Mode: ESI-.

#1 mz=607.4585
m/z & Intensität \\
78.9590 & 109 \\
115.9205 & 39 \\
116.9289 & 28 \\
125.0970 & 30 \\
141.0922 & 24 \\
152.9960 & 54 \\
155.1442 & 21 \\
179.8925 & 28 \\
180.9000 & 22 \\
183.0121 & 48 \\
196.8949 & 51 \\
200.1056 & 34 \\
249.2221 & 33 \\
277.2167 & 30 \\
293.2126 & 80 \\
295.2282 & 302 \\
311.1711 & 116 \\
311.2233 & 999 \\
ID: Tentative composition C36H63O7-. Energy setting: 27.5.
Assigned peaks: 311.2233 C18H31O4- | 295.2282 C18H31O3- | 293.2126 C18H29O3-

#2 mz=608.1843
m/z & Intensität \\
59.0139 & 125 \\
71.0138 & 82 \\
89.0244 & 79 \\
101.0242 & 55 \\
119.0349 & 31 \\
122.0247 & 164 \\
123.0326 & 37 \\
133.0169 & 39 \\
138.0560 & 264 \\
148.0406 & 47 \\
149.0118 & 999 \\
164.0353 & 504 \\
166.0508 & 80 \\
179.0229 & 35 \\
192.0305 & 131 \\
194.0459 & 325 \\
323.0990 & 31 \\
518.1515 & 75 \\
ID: Small ions: 138.0560 C7H8NO2-, 101.0242 C4H5O3-, 89.0244 C3H5O3-, 71.0138 C3H3O2-, 59.0139 C2H3O2-. No confident formula. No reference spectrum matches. Energy setting: 27.5.

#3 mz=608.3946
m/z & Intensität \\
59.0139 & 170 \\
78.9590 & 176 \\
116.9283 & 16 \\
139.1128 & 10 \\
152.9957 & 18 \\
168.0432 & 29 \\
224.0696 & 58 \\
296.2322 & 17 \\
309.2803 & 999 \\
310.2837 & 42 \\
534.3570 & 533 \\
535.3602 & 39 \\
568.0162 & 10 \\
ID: Probably LPC 20:1, C28H56NO7P, as [M+CH3COO]-. Energy setting: 27.5.
Assigned peaks: 534.3570 C27H53NO7P- (C3H6O2 lost) | 309.2803 C20H37O2- | 224.0696 C7H15NO5P- | 78.9590 O3P- | 59.0139 C2H3O2-

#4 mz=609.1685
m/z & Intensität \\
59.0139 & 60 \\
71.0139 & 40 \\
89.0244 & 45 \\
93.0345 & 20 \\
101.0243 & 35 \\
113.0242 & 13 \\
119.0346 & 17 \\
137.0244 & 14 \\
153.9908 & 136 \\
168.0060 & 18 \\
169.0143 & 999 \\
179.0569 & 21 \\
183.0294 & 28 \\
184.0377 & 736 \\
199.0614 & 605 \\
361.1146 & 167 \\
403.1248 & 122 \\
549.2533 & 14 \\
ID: Small ions: 59.0139 C2H3O2-. Ranked ion formulas (unconfirmed): C24H33O18- (96% of fragment height); C35H30O8P- (96% of fragment height). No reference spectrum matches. Energy setting: 27.5.

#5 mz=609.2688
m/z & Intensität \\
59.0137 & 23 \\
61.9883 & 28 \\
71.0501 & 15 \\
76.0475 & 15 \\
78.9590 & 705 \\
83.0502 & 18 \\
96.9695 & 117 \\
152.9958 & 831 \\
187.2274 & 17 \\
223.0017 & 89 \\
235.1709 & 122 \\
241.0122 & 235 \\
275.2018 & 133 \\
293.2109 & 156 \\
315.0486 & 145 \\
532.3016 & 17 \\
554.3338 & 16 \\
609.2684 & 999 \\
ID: Tentatively the lipid LPI 18:3;O (C27H47O13P, [M-H]-). Energy setting: 27.5.
Assigned peaks: 609.2684 C27H46O13P- precursor | 315.0486 C9H16O10P- | 293.2109 C18H29O3- | 275.2018 C18H27O2- | 241.0122 C6H10O8P- | 235.1709 C15H23O2- | 223.0017 C6H8O7P- | 152.9958 C3H6O5P- | 96.9695 H2O4P- | 78.9590 O3P-

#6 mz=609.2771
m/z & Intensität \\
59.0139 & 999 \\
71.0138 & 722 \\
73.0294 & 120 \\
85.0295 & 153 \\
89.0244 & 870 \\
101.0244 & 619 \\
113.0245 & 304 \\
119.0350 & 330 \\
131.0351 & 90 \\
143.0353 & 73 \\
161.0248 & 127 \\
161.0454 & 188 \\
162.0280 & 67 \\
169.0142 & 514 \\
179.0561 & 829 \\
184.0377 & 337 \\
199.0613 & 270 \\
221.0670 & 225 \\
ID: C27H45O15-; most likely C27H46O15 as [M-H]-. No structure assigned. Energy setting: 27.5.
Assigned peaks: 221.0670 C8H13O7- | 199.0613 C9H11O5- | 184.0377 C8H8O5-• | 179.0561 C6H11O6- | 169.0142 C7H5O5- | 161.0454 C6H9O5- | 161.0248 C9H5O3- | 143.0353 C6H7O4- | 131.0351 C5H7O4- | 119.0350 C4H7O4- | 113.0245 C5H5O3- | 101.0244 C4H5O3- | 89.0244 C3H5O3- | 85.0295 C4H5O2- | 73.0294 C3H5O2- | 71.0138 C3H3O2- | 59.0139 C2H3O2-

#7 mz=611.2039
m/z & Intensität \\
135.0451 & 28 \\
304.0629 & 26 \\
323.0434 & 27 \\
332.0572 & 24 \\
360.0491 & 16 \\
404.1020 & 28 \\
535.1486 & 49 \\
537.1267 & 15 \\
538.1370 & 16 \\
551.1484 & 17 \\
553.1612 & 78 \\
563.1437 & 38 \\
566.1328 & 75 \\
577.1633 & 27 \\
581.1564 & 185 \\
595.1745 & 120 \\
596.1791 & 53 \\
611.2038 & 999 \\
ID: Tentative composition C35H27N6O5-. Energy setting: 27.5.
Candidates for C35H28N6O5 [M-H]-, with the chance of each: COc1cc(-c2nc(-c3nnc(-c4ccc(C(=O)Nc5ccccc5N)cc4)o3)cc3c2[nH]c2ccccc23)cc(OC)c1OC 11% | none of these 89%
Assigned peaks: 611.2038 C35H27N6O5- precursor | 595.1745 C34H23N6O5- (CH4 lost) | 581.1564 C33H21N6O5- (C2H6 lost) | 577.1633 C34H21N6O4- (CH6O lost) | 553.1612 C32H21N6O4- (C3H6O lost) | 135.0451 C8H7O2-

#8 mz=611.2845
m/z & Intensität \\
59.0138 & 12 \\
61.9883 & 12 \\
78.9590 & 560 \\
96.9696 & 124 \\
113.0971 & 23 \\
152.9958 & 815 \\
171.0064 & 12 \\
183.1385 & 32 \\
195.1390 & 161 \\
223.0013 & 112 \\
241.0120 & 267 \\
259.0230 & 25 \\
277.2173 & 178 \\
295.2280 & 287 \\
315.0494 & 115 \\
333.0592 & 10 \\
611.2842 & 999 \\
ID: Probably PI 18:1, C27H49O13P, as [M-H]-. Energy setting: 27.5.
Assigned peaks: 611.2842 C27H48O13P- precursor | 295.2280 C18H31O3- | 277.2173 C18H29O2- | 241.0120 C6H10O8P- | 223.0013 C6H8O7P- | 195.1390 C12H19O2- | 152.9958 C3H6O5P- | 96.9696 H2O4P- | 78.9590 O3P-

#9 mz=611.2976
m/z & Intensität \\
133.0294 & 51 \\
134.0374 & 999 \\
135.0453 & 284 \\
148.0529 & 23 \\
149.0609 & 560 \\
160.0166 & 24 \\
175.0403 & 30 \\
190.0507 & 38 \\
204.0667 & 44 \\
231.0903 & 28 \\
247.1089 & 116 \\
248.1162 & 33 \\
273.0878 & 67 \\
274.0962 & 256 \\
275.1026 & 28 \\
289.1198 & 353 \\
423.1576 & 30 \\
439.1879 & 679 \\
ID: Ranked ion formulas (unconfirmed): C33H43N2O9- (95% of fragment height). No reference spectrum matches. Energy setting: 27.5.

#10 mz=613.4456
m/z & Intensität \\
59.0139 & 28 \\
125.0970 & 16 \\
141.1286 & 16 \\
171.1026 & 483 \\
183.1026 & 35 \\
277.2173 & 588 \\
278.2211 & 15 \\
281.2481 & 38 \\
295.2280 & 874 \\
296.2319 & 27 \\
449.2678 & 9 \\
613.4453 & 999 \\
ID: Small ions: 171.1026 C9H15O3-. Ranked ion formulas (unconfirmed): C38H61O6- (89% of fragment height). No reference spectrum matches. Energy setting: 27.5.

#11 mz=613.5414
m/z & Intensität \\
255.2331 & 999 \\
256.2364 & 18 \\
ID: Ion formula C37H73O6-; adduct and structure open. Energy setting: 27.5.
Assigned peaks: 255.2331 C16H31O2-

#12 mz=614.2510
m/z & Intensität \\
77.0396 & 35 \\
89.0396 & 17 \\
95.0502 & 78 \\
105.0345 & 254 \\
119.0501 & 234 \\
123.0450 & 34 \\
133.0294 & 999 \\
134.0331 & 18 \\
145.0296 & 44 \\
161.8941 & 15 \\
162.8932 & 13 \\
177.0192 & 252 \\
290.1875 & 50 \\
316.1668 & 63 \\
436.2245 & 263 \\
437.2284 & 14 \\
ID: Small ions: 95.0502 C6H7O-. Ranked ion formulas (unconfirmed): C34H36N3O8- (95% of fragment height). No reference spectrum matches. Energy setting: 27.5.

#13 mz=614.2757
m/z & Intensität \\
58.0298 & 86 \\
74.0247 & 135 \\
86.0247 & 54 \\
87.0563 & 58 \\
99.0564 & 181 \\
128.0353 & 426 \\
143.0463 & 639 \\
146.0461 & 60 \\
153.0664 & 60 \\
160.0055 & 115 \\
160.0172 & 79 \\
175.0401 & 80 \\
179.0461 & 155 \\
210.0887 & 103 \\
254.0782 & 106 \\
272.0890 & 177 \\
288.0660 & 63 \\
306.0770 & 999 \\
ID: C28H44N3O10S-; most likely C28H45N3O10S as [M-H]-. No structure assigned. Class: Carboxylic acids and derivatives. Energy setting: 27.5.
Assigned peaks: 272.0890 C10H14N3O6- | 254.0782 C10H12N3O5- | 210.0887 C9H12N3O3- | 179.0461 C8H7N2O3- | 175.0401 C10H7O3- | 153.0664 C7H9N2O2- | 146.0461 C5H8NO4- | 143.0463 C5H7N2O3- | 128.0353 C5H6NO3- | 99.0564 C4H7N2O- | 87.0563 C3H7N2O- | 86.0247 C3H4NO2- | 74.0247 C2H4NO2- | 58.0298 C2H4NO-

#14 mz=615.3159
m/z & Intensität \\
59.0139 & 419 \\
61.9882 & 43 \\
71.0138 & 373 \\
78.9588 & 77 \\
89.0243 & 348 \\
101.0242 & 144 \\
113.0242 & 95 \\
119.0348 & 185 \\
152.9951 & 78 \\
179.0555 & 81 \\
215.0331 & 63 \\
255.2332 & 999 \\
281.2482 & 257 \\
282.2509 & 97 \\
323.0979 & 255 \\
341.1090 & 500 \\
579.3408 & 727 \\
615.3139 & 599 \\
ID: Small ions: 119.0348 C4H7O4-, 113.0242 C5H5O3-, 101.0242 C4H5O3-, 89.0243 C3H5O3-, 71.0138 C3H3O2-, 59.0139 C2H3O2-. No confident formula. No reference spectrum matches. Energy setting: 27.5.

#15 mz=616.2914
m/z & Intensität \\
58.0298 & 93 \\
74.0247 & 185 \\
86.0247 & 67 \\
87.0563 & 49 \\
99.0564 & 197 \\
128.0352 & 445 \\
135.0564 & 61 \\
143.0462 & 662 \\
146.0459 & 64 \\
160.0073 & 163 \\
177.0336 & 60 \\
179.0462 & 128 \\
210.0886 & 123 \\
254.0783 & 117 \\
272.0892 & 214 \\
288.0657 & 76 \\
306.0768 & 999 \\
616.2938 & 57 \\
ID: Tentative composition C28H46N3O10S-. Energy setting: 27.5.
Assigned peaks: 616.2938 C28H46N3O10S- precursor | 272.0892 C10H14N3O6- | 254.0783 C10H12N3O5- | 210.0886 C9H12N3O3- | 179.0462 C8H7N2O3- | 160.0073 C5H6NO3S- | 146.0459 C5H8NO4- | 143.0462 C5H7N2O3- | 135.0564 C7H7N2O- | 128.0352 C5H6NO3- | 99.0564 C4H7N2O- | 87.0563 C3H7N2O- | 86.0247 C3H4NO2- | 74.0247 C2H4NO2- | 58.0298 C2H4NO-

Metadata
Organism listed for the study: Zea mays
MS platform: Q Exactive
Study: Reference metabolome of Zea mays, several tissues, redundant spectra removed
